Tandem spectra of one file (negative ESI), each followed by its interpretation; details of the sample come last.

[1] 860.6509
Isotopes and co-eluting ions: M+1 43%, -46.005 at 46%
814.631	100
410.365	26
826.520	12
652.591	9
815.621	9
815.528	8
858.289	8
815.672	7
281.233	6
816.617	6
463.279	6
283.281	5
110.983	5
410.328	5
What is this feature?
Composition C47H90NO12-; not identified further. A better scan would help confirm this. Much of the strong signal is not assigned to this ion. It comes off at 4.8 min. Collision energy 20.

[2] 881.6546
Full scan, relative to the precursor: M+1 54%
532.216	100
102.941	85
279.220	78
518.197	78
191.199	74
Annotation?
Tentative composition C54H89O9-. A better scan would help confirm this. It comes off at 5.6 min. Collision energy 20.

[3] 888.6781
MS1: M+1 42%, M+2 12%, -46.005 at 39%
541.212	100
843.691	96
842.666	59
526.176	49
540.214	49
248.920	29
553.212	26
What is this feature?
Tentative composition C49H94NO12-. Much of the strong signal is not assigned to this ion. It comes off at 5.3 min. Collision energy 20.

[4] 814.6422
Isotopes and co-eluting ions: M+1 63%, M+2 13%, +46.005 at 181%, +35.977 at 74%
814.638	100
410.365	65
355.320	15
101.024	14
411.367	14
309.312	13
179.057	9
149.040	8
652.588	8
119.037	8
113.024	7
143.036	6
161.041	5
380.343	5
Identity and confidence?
Precursor loses C6H10O5 to 652.588. Fragment formulas: 652.588 C40H78NO5-, 410.365 C25H48NO3-, 355.320 C22H43O3-, 179.057 C6H11O6-, 113.024 C5H5O3-, 101.024 C4H5O3-. A weak lead: HexCer 40:1;O4, C46H89NO10, [M-H]-. Estimated probability 0.64. It comes off at 4.8 min. Collision energy 20.

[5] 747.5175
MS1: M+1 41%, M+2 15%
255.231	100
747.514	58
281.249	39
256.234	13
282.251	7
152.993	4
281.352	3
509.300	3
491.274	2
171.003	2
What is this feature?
Composition C40H76O10P-; not identified further. A better scan would help confirm this. It comes off at 4.0 min. Collision energy 20.

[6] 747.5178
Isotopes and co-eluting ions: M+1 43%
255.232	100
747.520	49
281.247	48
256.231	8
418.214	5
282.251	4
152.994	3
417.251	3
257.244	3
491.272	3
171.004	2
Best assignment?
Fragments: 281.247 C18H33O2-, 255.232 C16H31O2-. Tentative composition C40H76O10P-. It comes off at 4.0 min. Collision energy 20.

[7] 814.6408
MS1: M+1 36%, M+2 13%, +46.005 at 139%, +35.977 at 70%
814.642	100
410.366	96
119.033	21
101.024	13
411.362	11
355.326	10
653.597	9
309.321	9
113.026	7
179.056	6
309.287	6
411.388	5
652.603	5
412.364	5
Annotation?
Composition C46H88NO10-; not identified further. Another ion of the same compound would help confirm this. It comes off at 4.8 min. Collision energy 20.

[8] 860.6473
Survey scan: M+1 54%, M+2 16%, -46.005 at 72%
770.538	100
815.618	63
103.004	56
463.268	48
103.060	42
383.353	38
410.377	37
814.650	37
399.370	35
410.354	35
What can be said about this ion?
Fragment formulas: 463.268 C26H39O7-, 383.353 C24H47O3-, 103.004 C3H3O4-. Tentative composition C47H90NO12-. Estimated probability 0.81. It comes off at 4.8 min. Collision energy 20.

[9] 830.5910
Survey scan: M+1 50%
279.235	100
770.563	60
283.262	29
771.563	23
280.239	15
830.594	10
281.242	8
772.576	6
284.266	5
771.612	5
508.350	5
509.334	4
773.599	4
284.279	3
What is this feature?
Composition C45H85NO10P-; not identified further. A better scan would help confirm this. It comes off at 4.6 min. Collision energy 20.

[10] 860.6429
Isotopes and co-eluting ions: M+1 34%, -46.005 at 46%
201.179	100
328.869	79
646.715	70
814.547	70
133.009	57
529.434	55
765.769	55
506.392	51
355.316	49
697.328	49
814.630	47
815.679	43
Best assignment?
Composition C47H90NO12-; not identified further. A better scan would help confirm this. Much of the strong signal is not assigned to this ion. It comes off at 4.9 min. Collision energy 20.

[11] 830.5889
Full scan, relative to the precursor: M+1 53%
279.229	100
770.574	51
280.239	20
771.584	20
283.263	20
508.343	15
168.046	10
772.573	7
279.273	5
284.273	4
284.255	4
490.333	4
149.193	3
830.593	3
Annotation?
Fragments: 283.263 C18H35O2-, 168.046 C11H6NO-. Composition C45H85NO10P-; not identified further. It comes off at 4.7 min. Collision energy 20.

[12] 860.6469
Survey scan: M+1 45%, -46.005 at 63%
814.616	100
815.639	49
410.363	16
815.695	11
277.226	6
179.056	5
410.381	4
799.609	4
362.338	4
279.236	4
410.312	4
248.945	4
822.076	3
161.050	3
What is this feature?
Tentative composition C47H90NO12-. A better scan would help confirm this. Estimated probability 0.79. It comes off at 4.8 min. Collision energy 20.

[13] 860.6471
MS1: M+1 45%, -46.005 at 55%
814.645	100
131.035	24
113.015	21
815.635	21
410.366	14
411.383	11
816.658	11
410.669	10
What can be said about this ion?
Precursor loses CO2 to 816.658. Composition C47H90NO12-; not identified further. A better scan would help confirm this. It comes off at 4.8 min. Collision energy 20.

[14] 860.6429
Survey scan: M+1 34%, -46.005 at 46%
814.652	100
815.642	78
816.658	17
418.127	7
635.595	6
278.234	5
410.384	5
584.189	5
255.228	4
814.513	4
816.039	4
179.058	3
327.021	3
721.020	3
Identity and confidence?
Main product ions: 816.658 C46H90NO10-, 635.595 C41H79O4-. Composition C47H90NO12-; not identified further. It comes off at 4.9 min. Collision energy 20.

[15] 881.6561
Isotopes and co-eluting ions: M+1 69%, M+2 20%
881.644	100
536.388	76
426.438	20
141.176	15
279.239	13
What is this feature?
Tentatively CCC=CCC=CCC=CCCCCCCCC(=O)OCC1OC(OC2CCC3(C)C(=CCC4C3CCC3(C)C(C(C)CCC(CC)C(C)C)CCC43)C2)C(O)C(O)C1O or a related isomer (C53H88O7, [M+HCOO]-). A better scan would help confirm this. Estimated probability 0.67. It comes off at 5.6 min. Collision energy 20.
Chance of each structure for C53H88O7 [M+HCOO]-: CCC=CCC=CCC=CCCCCCCCC(=O)OCC1OC(OC2CCC3(C)C(=CCC4C3CCC3(C)C(C(C)CCC(CC)C(C)C)CCC43)C2)C(O)C(O)C1O (0.27); other (0.73)

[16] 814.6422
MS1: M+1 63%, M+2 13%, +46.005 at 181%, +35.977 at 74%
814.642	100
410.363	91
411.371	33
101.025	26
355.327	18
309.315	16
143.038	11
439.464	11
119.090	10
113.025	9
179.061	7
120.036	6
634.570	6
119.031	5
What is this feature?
Main product ions: 410.363 C25H48NO3-, 309.315 C21H41O-, 101.025 C4H5O3-. A weak lead: HexCer 40:1;O4, C46H89NO10, [M-H]-. Estimated probability 0.62. It comes off at 4.8 min. Collision energy 20.

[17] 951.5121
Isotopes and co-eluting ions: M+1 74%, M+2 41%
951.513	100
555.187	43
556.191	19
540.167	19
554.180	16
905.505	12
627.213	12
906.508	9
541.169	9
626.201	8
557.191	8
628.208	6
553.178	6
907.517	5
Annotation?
Precursor loses CO2 to 907.517, CH2O2 to 905.505. It comes off at 4.4 min. Collision energy 20.

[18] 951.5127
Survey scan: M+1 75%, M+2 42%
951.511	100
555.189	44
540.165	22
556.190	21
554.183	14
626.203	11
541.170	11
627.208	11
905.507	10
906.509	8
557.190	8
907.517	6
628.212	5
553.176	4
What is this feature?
Precursor loses CO2 to 907.517, CH2O2 to 905.507. It comes off at 4.5 min. Collision energy 20.

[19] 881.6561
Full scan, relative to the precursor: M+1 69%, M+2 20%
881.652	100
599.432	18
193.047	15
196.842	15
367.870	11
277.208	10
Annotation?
Tentative composition C54H89O9-. A better scan would help confirm this. It comes off at 5.6 min. Collision energy 20.

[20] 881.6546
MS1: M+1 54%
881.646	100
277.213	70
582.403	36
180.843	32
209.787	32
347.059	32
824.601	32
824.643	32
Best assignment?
Tentative composition C54H89O9-. A better scan would help confirm this. It comes off at 5.6 min. Collision energy 20.

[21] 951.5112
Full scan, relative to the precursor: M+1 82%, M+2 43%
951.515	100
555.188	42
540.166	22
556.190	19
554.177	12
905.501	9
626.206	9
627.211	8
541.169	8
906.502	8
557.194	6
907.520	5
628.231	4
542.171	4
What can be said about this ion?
Precursor loses CO2 to 907.520, CH2O2 to 905.501. It comes off at 4.7 min. Collision energy 20.

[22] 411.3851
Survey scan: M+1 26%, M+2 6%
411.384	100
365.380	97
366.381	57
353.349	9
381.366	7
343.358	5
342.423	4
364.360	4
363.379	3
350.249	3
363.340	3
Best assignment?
Precursor loses CH2O2 to 365.380. Composition C26H51O3-; not identified further. Class: Fatty Acyls. A better scan would help confirm this. Estimated probability 0.98. It comes off at 4.4 min. Collision energy 20.

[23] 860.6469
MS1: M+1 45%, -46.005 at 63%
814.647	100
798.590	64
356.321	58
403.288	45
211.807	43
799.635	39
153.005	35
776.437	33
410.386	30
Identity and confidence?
Composition C47H90NO12-; not identified further. A better scan would help confirm this. It comes off at 4.8 min. Collision energy 20.

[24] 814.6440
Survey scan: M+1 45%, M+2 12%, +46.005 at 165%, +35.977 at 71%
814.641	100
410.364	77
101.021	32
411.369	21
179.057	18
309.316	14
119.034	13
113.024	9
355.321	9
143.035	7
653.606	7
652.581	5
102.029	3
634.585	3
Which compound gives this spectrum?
Peaks explained: 410.364 C25H48NO3-, 309.316 C21H41O-. A weak lead: HexCer 40:1;O4, C46H89NO10, [M-H]-. Estimated probability 0.64. It comes off at 4.8 min. Collision energy 20.

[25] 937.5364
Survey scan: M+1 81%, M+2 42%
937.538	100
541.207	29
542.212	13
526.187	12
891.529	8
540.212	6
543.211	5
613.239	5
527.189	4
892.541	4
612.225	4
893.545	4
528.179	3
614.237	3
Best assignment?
Precursor loses CO2 to 893.545, CH2O2 to 891.529. It comes off at 5.6 min. Collision energy 20.

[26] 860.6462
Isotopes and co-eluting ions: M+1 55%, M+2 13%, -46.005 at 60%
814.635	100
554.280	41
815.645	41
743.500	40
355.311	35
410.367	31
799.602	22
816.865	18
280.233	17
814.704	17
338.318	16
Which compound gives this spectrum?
Precursor loses CH2O2 to 814.635. Composition C47H90NO12-; not identified further. It comes off at 4.8 min. Collision energy 20.

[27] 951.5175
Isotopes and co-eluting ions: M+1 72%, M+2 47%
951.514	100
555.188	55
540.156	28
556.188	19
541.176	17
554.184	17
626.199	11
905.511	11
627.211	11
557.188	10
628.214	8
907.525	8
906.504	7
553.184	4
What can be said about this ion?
Precursor loses CO2 to 907.525, CH2O2 to 905.511. It comes off at 4.7 min. Collision energy 20.

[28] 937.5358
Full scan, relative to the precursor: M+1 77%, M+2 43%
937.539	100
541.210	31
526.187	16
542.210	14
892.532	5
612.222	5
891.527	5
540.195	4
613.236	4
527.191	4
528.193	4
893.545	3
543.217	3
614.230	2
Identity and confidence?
Precursor loses CO2 to 893.545, CH2O2 to 891.527. It comes off at 5.6 min. Collision energy 20.

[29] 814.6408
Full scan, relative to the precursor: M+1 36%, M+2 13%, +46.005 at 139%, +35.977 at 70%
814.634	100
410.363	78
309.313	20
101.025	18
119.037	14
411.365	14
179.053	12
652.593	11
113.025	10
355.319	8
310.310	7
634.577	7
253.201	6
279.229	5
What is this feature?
A weak lead: HexCer 40:1;O4, C46H89NO10, [M-H]-. Another ion of the same compound would help confirm this. Estimated probability 0.54. It comes off at 4.8 min. Collision energy 20.

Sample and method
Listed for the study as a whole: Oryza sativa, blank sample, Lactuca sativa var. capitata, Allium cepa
Mass spectrometer: Waters Xevo G2 Q-Tof
Sample metadata: growth med: soil (promix and vermiculite); organism: Helianthus annuus; cultivar: Coconut ice; tissue: leaf, stem
Project: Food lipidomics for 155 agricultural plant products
